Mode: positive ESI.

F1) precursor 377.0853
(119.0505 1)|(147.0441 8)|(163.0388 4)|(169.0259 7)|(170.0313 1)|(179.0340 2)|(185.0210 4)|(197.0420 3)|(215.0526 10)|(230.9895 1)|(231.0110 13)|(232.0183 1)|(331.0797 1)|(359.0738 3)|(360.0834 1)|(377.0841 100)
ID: [M+Na]+ of C16H18O9; best candidate, uncertain: Chlorogenic Acid, O=C(C=Cc1ccc(O)c(O)c1)OC1CC(O)(C(=O)O)CC(O)C1O. Likely class: Organooxygen compounds. Observed at 1.8 min.
Candidates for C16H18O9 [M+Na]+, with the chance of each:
  Chlorogenic Acid, O=C(C=Cc1ccc(O)c(O)c1)OC1CC(O)(C(=O)O)CC(O)C1O: 0.54
  Cryptochlorogenic acid, O=C(C=Cc1ccc(O)c(O)c1)OC1C(O)CC(O)(C(=O)O)CC1O: 0.13
  1-Caffeoylquinic acid, O=C(C=Cc1ccc(O)c(O)c1)OC1(C(=O)O)CC(O)C(O)C(O)C1: 0.06
  O=C(C=Cc1ccc(O)c(O)c1)OC1CC(O)C(C(=O)O)C(O)C1O: 0.05
  O=C(C=Cc1cccc(O)c1O)OC1C(O)CC(O)(C(=O)O)CC1O: 0.04
  other: 0.18
Fragment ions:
  119.0505 C8H7O+
  147.0441 C9H7O2+
  163.0388 C9H7O3+
  169.0259 C9H6NaO2+
  179.0340 C9H7O4+
  185.0210 C9H6NaO3+
  197.0420 C7H10NaO5+
  215.0526 C7H12NaO6+
  231.0110 C6H8NaO8+
  331.0797 C15H16NaO7+
  359.0738 C16H16NaO8+
  377.0841 precursor

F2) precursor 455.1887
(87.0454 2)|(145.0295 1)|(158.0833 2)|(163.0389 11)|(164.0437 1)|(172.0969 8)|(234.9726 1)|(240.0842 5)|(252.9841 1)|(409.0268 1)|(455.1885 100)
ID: [M+Na]+ of C20H32O10; best candidate, uncertain: 1,4,7,14,17,20-hexaoxacyclohexacosane-8,13,21,26-tetrone, O=C1CCCCC(=O)OCCOCCOC(=O)CCCCC(=O)OCCOCCO1. Likely class: Carboxylic acids and derivatives. This ion alone may not settle the call. Observed at 1.8 min.
Fragment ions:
  145.0295 C9H5O2+
  163.0389 C9H7O3+
  455.1885 precursor

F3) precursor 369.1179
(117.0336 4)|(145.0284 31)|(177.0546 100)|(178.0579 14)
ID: [M+H]+ of C17H20O9; best candidate, uncertain: 3-O-Feruloylquinic acid, COc1cc(C=CC(=O)OC2CC(O)(C(=O)O)CC(O)C2O)ccc1O. Likely class: Organooxygen compounds. Observed at 1.8 min.
Candidates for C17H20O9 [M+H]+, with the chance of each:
  3-O-Feruloylquinic acid, COc1cc(C=CC(=O)OC2CC(O)(C(=O)O)CC(O)C2O)ccc1O: 0.68
  COc1ccc(C=CC(=O)OC2CC(O)(C(=O)O)CC(O)C2O)cc1O: 0.08
  4-Feruloylquinic acid, COc1cc(C=CC(=O)OC2C(O)CC(O)(C(=O)O)CC2O)ccc1O: 0.04
  other: 0.20
Fragment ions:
  117.0336 C8H5O+
  145.0284 C9H5O2+
  177.0546 C10H9O3+

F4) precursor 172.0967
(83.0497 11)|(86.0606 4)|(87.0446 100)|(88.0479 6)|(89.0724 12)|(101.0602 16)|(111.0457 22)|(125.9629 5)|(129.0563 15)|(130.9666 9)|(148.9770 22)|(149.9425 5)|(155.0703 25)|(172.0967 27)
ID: Tentative composition C8H14NO3+. Observed at 1.8 min.
Fragment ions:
  83.0497 C5H7O+
  86.0606 C4H8NO+
  87.0446 C4H7O2+
  101.0602 C5H9O2+
  155.0703 C8H11O3+
  172.0967 precursor

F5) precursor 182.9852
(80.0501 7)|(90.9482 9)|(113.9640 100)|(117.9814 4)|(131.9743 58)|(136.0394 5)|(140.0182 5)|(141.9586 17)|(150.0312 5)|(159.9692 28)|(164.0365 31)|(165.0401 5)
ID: Reads as inorganic or metal-containing ion. Observed at 1.8 min.

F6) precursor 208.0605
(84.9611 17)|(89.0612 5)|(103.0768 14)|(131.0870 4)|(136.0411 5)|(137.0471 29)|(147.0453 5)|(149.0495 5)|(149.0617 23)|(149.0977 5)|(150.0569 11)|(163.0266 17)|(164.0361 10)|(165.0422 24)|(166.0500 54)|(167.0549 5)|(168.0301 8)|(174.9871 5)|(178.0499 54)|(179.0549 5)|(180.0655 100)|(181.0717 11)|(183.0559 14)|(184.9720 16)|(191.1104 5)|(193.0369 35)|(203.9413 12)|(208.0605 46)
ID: C10H10NO4+; most likely C10H9NO4 as [M+H]+. No structure assigned. Observed at 1.9 min.
Candidates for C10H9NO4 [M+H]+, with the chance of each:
  4,5-dimethoxy-1H-indole-2,3-dione, COc1ccc2c(c1OC)C(=O)C(=O)N2: 0.11
  4,7-dimethoxy-1H-indole-2,3-dione, COc1ccc(OC)c2c1NC(=O)C2=O: 0.09
  4,6-dimethoxy-1H-indole-2,3-dione, COc1cc2c(c(OC)c1)C(=O)C(=O)N2: 0.05
  other: 0.75
Fragment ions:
  137.0471 C7H7NO2+•
  147.0453 C9H7O2+
  163.0266 C8H5NO3+•
  165.0422 C8H7NO3+•
  166.0500 C8H8NO3+
  168.0301 C7H6NO4+
  178.0499 C9H8NO3+
  180.0655 C9H10NO3+
  193.0369 C9H7NO4+•
  208.0605 precursor

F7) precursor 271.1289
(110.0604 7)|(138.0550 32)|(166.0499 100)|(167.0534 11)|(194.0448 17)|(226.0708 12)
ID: Tentative composition C12H19N2O5+. Observed at 1.9 min.
Candidates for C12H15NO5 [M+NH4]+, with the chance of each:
  CCOC1Oc2cc(OC)ccc2N(OC)C1=O (in silico): 0.11
  other: 0.89
Fragment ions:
  110.0604 C6H8NO+
  138.0550 C7H8NO2+
  166.0499 C8H8NO3+
  194.0448 C9H8NO4+
  226.0708 C10H12NO5+

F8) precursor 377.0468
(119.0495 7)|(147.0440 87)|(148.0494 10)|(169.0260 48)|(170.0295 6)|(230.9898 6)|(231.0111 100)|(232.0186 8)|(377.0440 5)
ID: [M+Na]+ of C15H14O10; best candidate, uncertain: O=C(O)CC(O)(C(=O)O)C(OC(=O)C=Cc1ccc(O)cc1)C(=O)O. Observed at 1.9 min.
Candidates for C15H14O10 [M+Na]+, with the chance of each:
  O=C(O)CC(O)(C(=O)O)C(OC(=O)C=Cc1ccc(O)cc1)C(=O)O: 0.61
  other: 0.39
Fragment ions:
  119.0495 C8H7O+
  147.0440 C9H7O2+
  169.0260 C9H6NaO2+
  231.0111 C6H8NaO8+

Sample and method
Source: Zea mays
Instrument: Q-Exactive
Method: Q-Exactive LC-MS/MS
Dataset: 3D-Maize I
Keywords: Maize, Metabolomics, LC-MS/MS
